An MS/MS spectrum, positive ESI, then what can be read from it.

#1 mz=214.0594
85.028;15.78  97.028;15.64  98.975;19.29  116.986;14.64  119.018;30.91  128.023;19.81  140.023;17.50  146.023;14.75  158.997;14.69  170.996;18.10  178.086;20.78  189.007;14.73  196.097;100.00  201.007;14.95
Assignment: Likely calcium adduct ion: CaC4H16NO6+. Confidence 0.56. RT 0.4 min.

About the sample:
Study organism: Homo sapiens
Instrument: Q Exactive
Study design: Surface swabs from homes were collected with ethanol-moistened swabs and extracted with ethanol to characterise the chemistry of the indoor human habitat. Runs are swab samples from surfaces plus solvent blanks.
Extract: ethanol
Material: surface swab
Setting: house
Project: Homechem LCMS data
